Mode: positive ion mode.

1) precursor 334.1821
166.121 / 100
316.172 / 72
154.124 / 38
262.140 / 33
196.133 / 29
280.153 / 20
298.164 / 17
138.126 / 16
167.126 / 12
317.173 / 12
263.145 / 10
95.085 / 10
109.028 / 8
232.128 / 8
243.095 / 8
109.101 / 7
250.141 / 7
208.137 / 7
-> Likely formula C15H27NO7 ([M+H]+, ion C15H28NO7+). Estimated probability 0.88. It comes off at 61 s.
Peak assignments: 316.172: C15H26NO6+ (loss of H2O); 298.164: C15H24NO5+ (loss of 2 H2O); 280.153: C15H22NO4+ (loss of 3 H2O); 262.140: C15H20NO3+ (loss of H8O4); 250.141: C14H20NO3+ (loss of CH8O4); 196.133: C11H18NO2+; 166.121: C10H16NO+; 138.126: C9H16N+; 109.101: C8H13+; 109.028: C6H5O2+; 95.085: C7H11+

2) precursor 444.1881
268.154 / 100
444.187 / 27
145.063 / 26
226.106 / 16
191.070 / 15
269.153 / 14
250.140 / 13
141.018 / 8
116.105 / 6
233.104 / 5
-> Tentatively CC(C)NCC(COc1ccc(CC(=O)O)cc1)OC1OC(C(=O)O)C(O)C(O)C1O or a related isomer (C20H29NO10, [M+H]+). Estimated probability 0.70. It comes off at 119 s.
Chance of each structure for C20H29NO10 [M+H]+: CC(C)NCC(COc1ccc(CC(=O)O)cc1)OC1OC(C(=O)O)C(O)C(O)C1O: 70%; CC(C)NCC(O)COc1ccc(CC(=O)OC2OC(C(=O)O)C(O)C(O)C2O)cc1 (in silico): 3%; other: 27%
Peak assignments: 444.187: C20H30NO10+ precursor; 269.153: C18H21O2+; 268.154: C14H22NO4+; 226.106: C11H16NO4+; 191.070: C11H11O3+; 145.063: C10H9O+; 141.018: C6H5O4+; 116.105: C6H14NO+

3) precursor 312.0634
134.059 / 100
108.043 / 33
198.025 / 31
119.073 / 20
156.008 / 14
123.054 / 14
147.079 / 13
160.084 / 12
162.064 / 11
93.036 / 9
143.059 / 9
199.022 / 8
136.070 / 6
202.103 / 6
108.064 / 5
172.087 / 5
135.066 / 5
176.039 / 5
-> Likely formula C12H13N3O5S ([M+H]+, ion C12H14N3O5S+). Estimated probability 0.89. It comes off at 160 s.
Chance of each structure for C12H13N3O5S [M+H]+: N4-acetyl-5-hydroxysulfamethoxazole*, CC(=O)Nc1ccc(S(=O)(=O)Nc2cc(CO)on2)cc1: 30%; COc1cc(NS(=O)(=O)c2ccc(NC(C)=O)cc2)no1 (in silico): 4%; other: 66%
Peak assignments: 172.087: C10H10N3+; 162.064: C8H8N3O+; 160.084: C9H10N3+; 147.079: C10H11O+; 143.059: C9H7N2+; 134.059: C8H8NO+; 123.054: C6H7N2O+; 108.043: C6H6NO+; 93.036: C3H9OS+

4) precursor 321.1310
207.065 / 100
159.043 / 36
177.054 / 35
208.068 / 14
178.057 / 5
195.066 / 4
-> [M+H]+ of C17H20O6; probably mycophenolic acid, COc1c(C)c2c(c(O)c1CC=C(C)CCC(=O)O)C(=O)OC2 or a near isomer. Estimated probability 0.87. It comes off at 200 s.
Chance of each structure for C17H20O6 [M+H]+: mycophenolic acid, COc1c(C)c2c(c(O)c1CC=C(C)CCC(=O)O)C(=O)OC2: 41%; other: 59%
Peak assignments: 207.065: C11H11O4+; 195.066: C10H11O4+; 177.054: C10H9O3+; 159.043: C10H7O2+

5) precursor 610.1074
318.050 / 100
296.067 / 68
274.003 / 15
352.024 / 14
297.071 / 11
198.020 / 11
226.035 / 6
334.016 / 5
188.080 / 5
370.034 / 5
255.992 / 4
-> Tentative composition C26H28NO12S2+. This ion alone may not settle the call. Estimated probability 0.57. It comes off at 213 s.
Peak assignments: 198.020: C8H8NO3S+

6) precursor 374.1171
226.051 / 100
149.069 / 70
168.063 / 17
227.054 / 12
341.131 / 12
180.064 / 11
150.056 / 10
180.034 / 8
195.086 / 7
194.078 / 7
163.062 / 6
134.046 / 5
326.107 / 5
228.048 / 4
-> [M+H]+ of C18H19N3O4S, probably COC(=O)c1cnc(CSc2nc3ccc(OC)cc3[nH]2)c(C)c1OC. Estimated probability 0.74. It comes off at 246 s.
Chance of each structure for C18H19N3O4S [M+H]+: COC(=O)c1cnc(CSc2nc3ccc(OC)cc3[nH]2)c(C)c1OC: 74%; other: 26%
Peak assignments: 228.048: C13H10NOS+; 226.051: C10H12NO3S+ (piece *SCc1ncc(C(=O)OC)c(OC)c1C); 194.078: C10H12NO3+ (piece *Cc1ncc(C(=O)OC)c(OC)c1C); 180.064: C9H10NO3+ (piece *c1ncc(C(=O)OC)c(OC)c1C); 168.063: C8H10NO3+; 149.069: C8H9N2O+ (piece *c1nc2ccc(OC)cc2[nH]1)

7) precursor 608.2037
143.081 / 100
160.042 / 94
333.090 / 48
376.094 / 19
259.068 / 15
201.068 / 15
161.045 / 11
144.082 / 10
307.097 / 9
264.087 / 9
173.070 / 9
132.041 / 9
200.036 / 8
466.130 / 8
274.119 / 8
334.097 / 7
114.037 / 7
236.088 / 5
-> Tentative composition C26H34N5O10S+. Estimated probability 0.58. It comes off at 253 s.
Peak assignments: 200.036: C8H10NO3S+; 173.070: C10H9N2O+; 160.042: C6H10NO2S+; 143.081: C6H11N2O2+; 114.037: C5H8NS+

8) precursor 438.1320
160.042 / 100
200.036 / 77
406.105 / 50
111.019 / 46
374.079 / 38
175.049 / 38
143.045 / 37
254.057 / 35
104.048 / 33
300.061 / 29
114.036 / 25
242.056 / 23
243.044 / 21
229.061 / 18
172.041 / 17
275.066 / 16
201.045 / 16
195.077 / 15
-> Likely formula C19H23N3O7S ([M+H]+, ion C19H24N3O7S+). Estimated probability 0.88. It comes off at 264 s.
Peak assignments: 406.105: C18H20N3O6S+ (loss of CH4O); 374.079: C17H16N3O5S+ (loss of C2H8O2); 200.036: C8H10NO3S+; 175.049: C9H7N2O2+; 172.041: C7H10NO2S+; 160.042: C6H10NO2S+; 143.045: C5H7N2O3+; 114.036: C5H8NS+; 111.019: C4H3N2O2+; 104.048: C7H6N+

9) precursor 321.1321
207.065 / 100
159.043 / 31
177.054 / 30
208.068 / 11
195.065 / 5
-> [M+H]+ of C17H20O6; probably mycophenolic acid, COc1c(C)c2c(c(O)c1CC=C(C)CCC(=O)O)C(=O)OC2 or a near isomer. Estimated probability 0.87. It comes off at 292 s.
Chance of each structure for C17H20O6 [M+H]+: mycophenolic acid, COc1c(C)c2c(c(O)c1CC=C(C)CCC(=O)O)C(=O)OC2: 41%; other: 59%
Peak assignments: 207.065: C11H11O4+; 195.065: C10H11O4+; 177.054: C10H9O3+; 159.043: C10H7O2+

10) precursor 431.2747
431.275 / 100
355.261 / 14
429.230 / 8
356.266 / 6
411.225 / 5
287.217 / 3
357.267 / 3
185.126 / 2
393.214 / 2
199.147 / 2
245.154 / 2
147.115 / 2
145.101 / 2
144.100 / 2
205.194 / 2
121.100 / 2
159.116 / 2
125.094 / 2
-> Tentative composition C24H40NaO5+. Estimated probability 0.54. It comes off at 312 s.
Peak assignments: 431.275: C24H40NaO5+ precursor; 287.217: C16H31O4+; 245.154: C16H21O2+; 199.147: C15H19+; 159.116: C12H15+; 145.101: C11H13+

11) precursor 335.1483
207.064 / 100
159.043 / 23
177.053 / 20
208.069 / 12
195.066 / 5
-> [M+H]+ of C18H22O6; probably COC(=O)CCC(C)=CCc1c(O)c2c(c(C)c1OC)COC2=O or a near isomer. Estimated probability 0.77. It comes off at 340 s.
Chance of each structure for C18H22O6 [M+H]+: COC(=O)CCC(C)=CCc1c(O)c2c(c(C)c1OC)COC2=O: 17%; COc1c(C)c2c(c(O)c1CC=C(C)CC(C)C(=O)O)C(=O)OC2: 6%; COc1c(C)c2c(c(OC)c1CC=C(C)CCC(=O)O)C(=O)OC2: 4%; COc1c(C)c2c(c(O)c1CC=C(C)C(C)CC(=O)O)C(=O)OC2: 4%; other: 69%
Peak assignments: 207.064: C11H11O4+; 195.066: C10H11O4+; 177.053: C10H9O3+; 159.043: C10H7O2+

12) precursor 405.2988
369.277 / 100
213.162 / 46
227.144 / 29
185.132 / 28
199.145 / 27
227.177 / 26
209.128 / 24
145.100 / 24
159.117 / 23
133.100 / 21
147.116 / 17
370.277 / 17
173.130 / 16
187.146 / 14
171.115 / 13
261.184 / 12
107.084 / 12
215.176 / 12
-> Tentatively Cholic Acid, Methyl Ester, COC(=O)CCC(C)C1CCC2C3C(O)CC4CC(O)CCC4(C)C3CC(O)C12C (C25H42O5, [M+H-H2O]+). This ion alone may not settle the call. Estimated probability 0.51. It comes off at 354 s.
Peak assignments: 369.277: C25H37O2+ (loss of 2 H2O); 261.184: C17H25O2+; 227.177: C17H23+; 215.176: C16H23+; 213.162: C16H21+; 199.145: C15H19+; 187.146: C14H19+; 185.132: C14H17+; 173.130: C13H17+; 171.115: C13H15+; 159.117: C12H15+; 147.116: C11H15+; 145.100: C11H13+; 133.100: C10H13+; 107.084: C8H11+

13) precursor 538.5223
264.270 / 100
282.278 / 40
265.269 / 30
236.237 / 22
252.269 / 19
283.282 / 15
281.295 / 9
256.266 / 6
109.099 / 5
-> Probably Cer 34:1;O2, C34H67NO3, as [M+H]+. Estimated probability 0.76. It comes off at 630 s.
Peak assignments: 282.278: C18H36NO+; 264.270: C18H34N+; 252.269: C17H34N+; 236.237: C16H30N+; 109.099: C8H13+

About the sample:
Sample origin: Homo sapiens
Mass spectrometer: maXis
Study design: Plasma from patients with Staphylococcus aureus infection was profiled by untargeted LC-MS/MS to find infection biomarkers.
Material: plasma
Data set: S aureus infection biomarkers
Keywords: GNPS, Metabolomics, plasma, human
MassIVE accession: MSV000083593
